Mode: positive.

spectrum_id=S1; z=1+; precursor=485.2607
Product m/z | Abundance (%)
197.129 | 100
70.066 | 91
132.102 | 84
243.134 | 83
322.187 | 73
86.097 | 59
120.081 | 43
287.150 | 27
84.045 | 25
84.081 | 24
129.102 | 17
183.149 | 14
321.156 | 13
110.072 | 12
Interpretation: Best ion formula, uncertain: C22H37N4O8+. (p = 0.77). Elutes at 444 s.
Peak assignments: 70.066 = C4H8N+ | 84.045 = C4H6NO+ | 84.081 = C5H10N+ | 86.097 = C5H12N+ | 110.072 = C5H8N3+ | 120.081 = C8H10N+ | 129.102 = C6H13N2O+ | 132.102 = C6H14NO2+ | 183.149 = C10H19N2O+ | 197.129 = C10H17N2O2+ | 243.134 = C11H19N2O4+ | 287.150 = C14H23O6+ | 322.187 = C14H28NO7+

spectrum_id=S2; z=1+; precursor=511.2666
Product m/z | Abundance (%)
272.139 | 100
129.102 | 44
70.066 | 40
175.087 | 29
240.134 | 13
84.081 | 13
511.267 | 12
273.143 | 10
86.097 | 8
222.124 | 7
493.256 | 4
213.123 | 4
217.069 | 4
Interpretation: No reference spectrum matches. Ranked ion formulas (unconfirmed): C26H35N6O5+ 0.14. Small ions: 129.102 C6H13N2O+, 86.097 C5H12N+, 84.081 C5H10N+, 70.066 C4H8N+. Elutes at 445 s.

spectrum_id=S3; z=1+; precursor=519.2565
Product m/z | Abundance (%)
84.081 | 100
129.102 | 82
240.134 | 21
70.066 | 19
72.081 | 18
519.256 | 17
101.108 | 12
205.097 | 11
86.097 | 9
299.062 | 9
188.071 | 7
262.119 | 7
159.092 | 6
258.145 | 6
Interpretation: Ion C24H35N6O7+, likely [M+H]+ of C24H34N6O7; structure open. (p = 0.78). Elutes at 447 s.
Peak assignments: 70.066 = C4H8N+ | 72.081 = C4H10N+ | 84.081 = C5H10N+ | 86.097 = C5H12N+ | 101.108 = C5H13N2+ | 129.102 = C6H13N2O+ | 159.092 = C10H11N2+ | 188.071 = C11H10NO2+ | 205.097 = C11H13N2O2+ | 240.134 = C11H18N3O3+ | 258.145 = C11H20N3O4+ | 262.119 = C13H16N3O3+ | 519.256 = precursor

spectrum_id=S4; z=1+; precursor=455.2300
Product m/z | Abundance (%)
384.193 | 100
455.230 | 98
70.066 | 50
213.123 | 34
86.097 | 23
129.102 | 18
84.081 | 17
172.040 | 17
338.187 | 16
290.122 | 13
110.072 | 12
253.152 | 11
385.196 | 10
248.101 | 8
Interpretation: Ion C19H36N4NaO5S+, likely [M+Na]+ of C19H36N4O5S; structure open. Another ion of the same compound would help confirm this. (p = 0.78). Elutes at 448 s.
Peak assignments: 70.066 = C4H8N+ | 84.081 = C5H10N+ | 86.097 = C5H12N+ | 110.072 = C5H8N3+ | 129.102 = C6H13N2O+ | 213.123 = C10H17N2O3+ | 248.101 = C10H15N3NaO3+ | 290.122 = C16H20NO2S+ | 338.187 = C15H29N3NaO2S+ | 384.193 = C16H31N3NaO4S+ | 455.230 = precursor

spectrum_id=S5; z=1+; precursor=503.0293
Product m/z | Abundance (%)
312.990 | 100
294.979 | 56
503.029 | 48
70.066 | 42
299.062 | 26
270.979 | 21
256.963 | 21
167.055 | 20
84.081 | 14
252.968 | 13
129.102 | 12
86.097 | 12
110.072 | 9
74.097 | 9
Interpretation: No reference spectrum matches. No confident formula. Small ions: 129.102 C6H13N2O+, 110.072 C5H8N3+, 86.097 C5H12N+, 84.081 C5H10N+, 74.097 C4H12N+, 70.066 C4H8N+. Elutes at 451 s.

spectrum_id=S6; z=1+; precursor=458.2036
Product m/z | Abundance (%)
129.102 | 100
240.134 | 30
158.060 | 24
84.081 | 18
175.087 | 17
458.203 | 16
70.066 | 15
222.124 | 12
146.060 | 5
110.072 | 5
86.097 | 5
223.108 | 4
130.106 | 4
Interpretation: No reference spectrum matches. No confident formula. Small ions: 84.081 C5H10N+, 70.066 C4H8N+. Elutes at 453 s.

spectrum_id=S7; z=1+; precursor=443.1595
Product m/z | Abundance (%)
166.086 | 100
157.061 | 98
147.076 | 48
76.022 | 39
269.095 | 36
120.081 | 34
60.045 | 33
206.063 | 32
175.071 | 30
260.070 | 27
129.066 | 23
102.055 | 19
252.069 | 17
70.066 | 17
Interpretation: Ion C18H27N4O7S+, likely [M+H]+ of C18H26N4O7S; structure open. Class: Polypeptides. (p = 0.82). Elutes at 455 s.
Candidates for C18H26N4O7S [M+H]+, with the chance of each: 0.08 NC(CO)C(=O)NC(CO)C(=O)NC(CS)C(=O)NC(Cc1ccccc1)C(=O)O (in silico) | 0.06 NC(CS)C(=O)NC(CO)C(=O)NC(CO)C(=O)NC(Cc1ccccc1)C(=O)O (in silico) | 0.86 none of these
Peak assignments: 60.045 = C2H6NO+ | 70.066 = C4H8N+ | 76.022 = C2H6NS+ | 102.055 = C4H8NO2+ | 120.081 = C8H10N+ | 129.066 = C5H9N2O2+ | 147.076 = C5H11N2O3+ | 157.061 = C6H9N2O3+ | 166.086 = C9H12NO2+ | 175.071 = C6H11N2O4+ | 206.063 = C11H12NOS+ | 252.069 = C12H14NO3S+ | 260.070 = C9H14N3O4S+ | 269.095 = C12H17N2O3S+

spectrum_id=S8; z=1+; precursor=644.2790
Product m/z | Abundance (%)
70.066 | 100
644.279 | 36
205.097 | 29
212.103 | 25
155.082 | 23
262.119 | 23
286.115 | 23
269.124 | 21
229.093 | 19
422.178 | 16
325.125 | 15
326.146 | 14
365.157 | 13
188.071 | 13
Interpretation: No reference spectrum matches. Ranked ion formulas (unconfirmed): C36H42N3O6S+ 0.29. Small ions: 70.066 C4H8N+. Elutes at 457 s.

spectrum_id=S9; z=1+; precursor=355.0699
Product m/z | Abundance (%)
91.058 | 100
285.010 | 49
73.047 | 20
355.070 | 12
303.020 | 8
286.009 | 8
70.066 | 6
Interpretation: Likely siloxane background ion. (p = 0.95). Elutes at 463 s.

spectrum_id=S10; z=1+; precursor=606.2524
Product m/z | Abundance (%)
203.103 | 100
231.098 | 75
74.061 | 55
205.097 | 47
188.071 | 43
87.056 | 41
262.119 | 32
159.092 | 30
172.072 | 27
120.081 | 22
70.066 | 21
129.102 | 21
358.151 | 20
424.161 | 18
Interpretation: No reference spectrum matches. No confident formula. Small ions: 172.072 C6H10N3O3+, 159.092 C10H11N2+, 129.102 C6H13N2O+, 120.081 C8H10N+, 87.056 C3H7N2O+, 74.061 C3H8NO+, 70.066 C4H8N+. Elutes at 464 s.

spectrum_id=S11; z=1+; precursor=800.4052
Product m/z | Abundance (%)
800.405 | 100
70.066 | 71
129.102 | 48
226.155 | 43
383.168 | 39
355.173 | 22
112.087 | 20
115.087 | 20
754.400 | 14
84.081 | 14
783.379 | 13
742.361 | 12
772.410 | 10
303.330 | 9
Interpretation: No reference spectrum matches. No confident formula. Neutral losses: NH3 to 783.379, CO to 772.410, CH2O2 to 754.400. Small ions: 129.102 C6H13N2O+, 115.087 C5H11N2O+, 112.087 C5H10N3+, 84.081 C5H10N+, 70.066 C4H8N+. Elutes at 473 s.

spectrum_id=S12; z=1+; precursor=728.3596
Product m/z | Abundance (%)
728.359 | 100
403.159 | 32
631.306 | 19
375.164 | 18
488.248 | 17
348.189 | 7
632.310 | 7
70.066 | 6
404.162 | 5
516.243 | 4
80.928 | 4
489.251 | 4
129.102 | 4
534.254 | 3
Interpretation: Ion C33H51N7NaO10+, likely [M+Na]+ of C33H51N7O10; structure open. Another ion of the same compound would help confirm this. (p = 0.75). Elutes at 476 s.
Peak assignments: 70.066 = C4H8N+ | 129.102 = C6H13N2O+ | 631.306 = C28H44N6NaO9+ | 728.359 = precursor

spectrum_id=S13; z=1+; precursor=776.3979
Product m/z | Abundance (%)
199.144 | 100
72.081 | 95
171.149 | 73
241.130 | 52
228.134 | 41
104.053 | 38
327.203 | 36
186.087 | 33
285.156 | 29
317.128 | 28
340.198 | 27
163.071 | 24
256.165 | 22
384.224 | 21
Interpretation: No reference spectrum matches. No confident formula. Small ions: 72.081 C4H10N+. Elutes at 476 s.

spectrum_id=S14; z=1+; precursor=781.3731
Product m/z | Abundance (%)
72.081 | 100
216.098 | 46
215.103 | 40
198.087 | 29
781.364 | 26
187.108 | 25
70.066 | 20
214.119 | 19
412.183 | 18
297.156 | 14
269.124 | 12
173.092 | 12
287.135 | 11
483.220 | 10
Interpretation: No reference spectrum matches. No confident formula. Small ions: 173.092 C7H13N2O3+, 72.081 C4H10N+, 70.066 C4H8N+. Elutes at 481 s.

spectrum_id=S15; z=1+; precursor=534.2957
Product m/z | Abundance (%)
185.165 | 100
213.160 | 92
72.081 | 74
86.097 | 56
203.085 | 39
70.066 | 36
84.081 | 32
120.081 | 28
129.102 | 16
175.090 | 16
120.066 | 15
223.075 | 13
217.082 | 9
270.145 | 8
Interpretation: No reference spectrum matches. No confident formula. Small ions: 129.102 C6H13N2O+, 120.081 C8H10N+, 120.066 C4H10NO3+, 86.097 C5H12N+, 84.081 C5H10N+, 72.081 C4H10N+, 70.066 C4H8N+. Elutes at 485 s.

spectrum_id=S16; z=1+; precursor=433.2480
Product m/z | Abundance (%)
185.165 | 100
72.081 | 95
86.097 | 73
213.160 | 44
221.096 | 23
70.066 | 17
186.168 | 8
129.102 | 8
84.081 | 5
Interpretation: Ion C19H37N4O5S+, likely [M+H]+ of C19H36N4O5S; structure open. Class: Polypeptides. (p = 0.86). Elutes at 490 s.
Peak assignments: 70.066 = C4H8N+ | 72.081 = C4H10N+ | 84.081 = C5H10N+ | 86.097 = C5H12N+ | 129.102 = C6H13N2O+ | 185.165 = C10H21N2O+ | 213.160 = C11H21N2O2+ | 221.096 = C8H17N2O3S+

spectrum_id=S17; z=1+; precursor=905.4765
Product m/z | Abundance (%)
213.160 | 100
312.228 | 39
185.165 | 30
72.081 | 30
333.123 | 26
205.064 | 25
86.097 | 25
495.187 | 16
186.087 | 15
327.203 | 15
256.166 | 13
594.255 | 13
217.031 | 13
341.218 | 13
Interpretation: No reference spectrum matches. No confident formula. Small ions: 86.097 C5H12N+, 72.081 C4H10N+. Elutes at 494 s.

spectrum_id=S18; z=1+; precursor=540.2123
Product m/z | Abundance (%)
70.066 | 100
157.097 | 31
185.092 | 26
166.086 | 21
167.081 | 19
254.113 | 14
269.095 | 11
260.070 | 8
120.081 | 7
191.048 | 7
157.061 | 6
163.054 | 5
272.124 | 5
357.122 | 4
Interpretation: Best ion formula, uncertain: C23H34N5O8S+. (p = 0.57). Elutes at 503 s.
Peak assignments: 70.066 = C4H8N+ | 120.081 = C8H10N+ | 157.061 = C6H9N2O3+ | 157.097 = C7H13N2O2+ | 163.054 = C5H11N2O2S+ | 166.086 = C9H12NO2+ | 167.081 = C8H11N2O2+ | 185.092 = C8H13N2O3+ | 357.122 = C14H21N4O5S+

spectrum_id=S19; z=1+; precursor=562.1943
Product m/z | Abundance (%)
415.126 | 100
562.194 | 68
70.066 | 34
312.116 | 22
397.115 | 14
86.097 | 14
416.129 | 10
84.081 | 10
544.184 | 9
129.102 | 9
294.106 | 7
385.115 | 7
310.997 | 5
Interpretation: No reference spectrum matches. No confident formula. Small ions: 86.097 C5H12N+, 84.081 C5H10N+, 70.066 C4H8N+. Elutes at 505 s.

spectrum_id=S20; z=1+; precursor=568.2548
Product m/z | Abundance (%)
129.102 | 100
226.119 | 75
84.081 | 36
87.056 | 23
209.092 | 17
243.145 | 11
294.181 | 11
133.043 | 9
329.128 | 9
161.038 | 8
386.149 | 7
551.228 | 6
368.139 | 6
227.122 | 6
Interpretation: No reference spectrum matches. No confident formula. Small ions: 129.102 C6H13N2O+, 87.056 C3H7N2O+, 84.081 C5H10N+. Elutes at 507 s.

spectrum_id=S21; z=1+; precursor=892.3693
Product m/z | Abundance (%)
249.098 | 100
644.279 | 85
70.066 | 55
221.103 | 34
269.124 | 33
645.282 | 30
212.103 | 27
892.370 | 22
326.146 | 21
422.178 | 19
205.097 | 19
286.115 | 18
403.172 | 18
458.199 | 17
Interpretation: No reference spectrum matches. No confident formula. Small ions: 70.066 C4H8N+. Elutes at 518 s.

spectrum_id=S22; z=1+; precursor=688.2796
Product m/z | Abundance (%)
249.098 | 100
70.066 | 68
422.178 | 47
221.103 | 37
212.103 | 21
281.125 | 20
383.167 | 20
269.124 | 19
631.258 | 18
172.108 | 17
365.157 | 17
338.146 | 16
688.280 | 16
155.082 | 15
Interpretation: Best ion formula, uncertain: C28H38N11O10+. (p = 0.65). Elutes at 520 s.
Peak assignments: 70.066 = C4H8N+ | 155.082 = C7H11N2O2+ | 172.108 = C7H14N3O2+ | 212.103 = C9H14N3O3+ | 631.258 = C26H35N10O9+ | 688.280 = precursor

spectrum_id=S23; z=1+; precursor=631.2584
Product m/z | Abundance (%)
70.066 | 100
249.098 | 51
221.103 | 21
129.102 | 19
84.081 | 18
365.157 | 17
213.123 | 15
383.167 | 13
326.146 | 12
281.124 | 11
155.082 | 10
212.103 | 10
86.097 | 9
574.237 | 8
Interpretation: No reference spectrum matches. No confident formula. Small ions: 129.102 C6H13N2O+, 86.097 C5H12N+, 84.081 C5H10N+, 70.066 C4H8N+. Elutes at 525 s.

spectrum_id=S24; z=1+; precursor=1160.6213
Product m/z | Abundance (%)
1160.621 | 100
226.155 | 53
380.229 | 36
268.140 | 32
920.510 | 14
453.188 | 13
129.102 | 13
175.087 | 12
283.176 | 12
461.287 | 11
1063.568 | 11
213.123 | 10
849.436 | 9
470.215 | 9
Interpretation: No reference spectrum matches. No confident formula. Elutes at 528 s.

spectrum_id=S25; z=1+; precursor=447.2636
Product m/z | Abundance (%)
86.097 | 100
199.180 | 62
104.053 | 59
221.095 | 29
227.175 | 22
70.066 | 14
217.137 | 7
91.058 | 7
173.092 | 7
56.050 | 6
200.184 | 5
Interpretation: Ion C20H39N4O5S+, likely [M+H]+ of C20H38N4O5S; structure open. (p = 0.75). Elutes at 535 s.
Peak assignments: 56.050 = C3H6N+ | 70.066 = C4H8N+ | 86.097 = C5H12N+ | 91.058 = C4H11S+ | 104.053 = C4H10NS+ | 173.092 = C7H13N2O3+ | 199.180 = C11H23N2O+ | 217.137 = C10H21N2OS+ | 227.175 = C12H23N2O2+

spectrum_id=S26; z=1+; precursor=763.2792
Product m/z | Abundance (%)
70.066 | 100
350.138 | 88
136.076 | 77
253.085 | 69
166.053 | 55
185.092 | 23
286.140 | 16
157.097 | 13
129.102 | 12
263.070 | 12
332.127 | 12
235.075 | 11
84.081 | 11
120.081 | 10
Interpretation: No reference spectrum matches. No confident formula. Small ions: 120.081 C8H10N+, 84.081 C5H10N+, 70.066 C4H8N+. Elutes at 539 s.

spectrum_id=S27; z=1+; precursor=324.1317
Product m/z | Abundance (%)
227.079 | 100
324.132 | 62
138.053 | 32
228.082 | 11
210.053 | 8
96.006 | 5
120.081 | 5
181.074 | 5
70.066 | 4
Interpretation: [M+Na]+ of C16H19N3O3; a weak lead is prolyltryptophan, O=C(O)C(Cc1c[nH]c2ccccc12)NC(=O)C1CCCN1 or something close to it. Class: Carboxylic acids and derivatives. (p = 0.57). Elutes at 542 s.
Candidates for C16H19N3O3 [M+Na]+, with the chance of each: 0.57 prolyltryptophan, O=C(O)C(Cc1c[nH]c2ccccc12)NC(=O)C1CCCN1 | 0.43 none of these
Peak assignments: 70.066 = C4H8N+ | 96.006 = C2H3NNaO2+ | 120.081 = C8H10N+ | 138.053 = C5H9NNaO2+ | 181.074 = C10H10N2Na+ | 210.053 = C11H9NNaO2+ | 227.079 = C11H12N2NaO2+ | 324.132 = precursor

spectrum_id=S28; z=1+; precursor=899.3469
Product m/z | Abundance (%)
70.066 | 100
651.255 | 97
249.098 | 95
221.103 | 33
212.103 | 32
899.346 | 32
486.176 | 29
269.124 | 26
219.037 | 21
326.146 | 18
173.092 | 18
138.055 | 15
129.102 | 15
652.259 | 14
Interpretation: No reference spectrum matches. No confident formula. Small ions: 173.092 C7H13N2O3+, 70.066 C4H8N+. Elutes at 544 s.

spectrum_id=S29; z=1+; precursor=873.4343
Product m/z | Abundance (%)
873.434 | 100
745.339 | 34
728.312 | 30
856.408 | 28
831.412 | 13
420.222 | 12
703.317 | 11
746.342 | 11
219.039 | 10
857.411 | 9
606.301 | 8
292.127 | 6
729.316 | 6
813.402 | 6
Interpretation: Ion C40H58N12NaO9+, likely [M+Na]+ of C40H58N12O9; structure open. Another ion of the same compound would help confirm this. (p = 0.82). Elutes at 546 s.
Peak assignments: 703.317 = C33H44N8NaO8+ | 728.312 = C34H43N9NaO8+ | 745.339 = C34H46N10NaO8+ | 813.402 = C39H54N10NaO8+ | 831.412 = C39H56N10NaO9+ | 856.408 = C40H55N11NaO9+ | 873.434 = precursor

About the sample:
Sample origin: Vipera
MS platform: Q Exactive HF
Preparation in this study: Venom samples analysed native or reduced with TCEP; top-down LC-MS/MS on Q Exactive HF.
Sample: treatment: reduced with TCEP; material: venom
Project: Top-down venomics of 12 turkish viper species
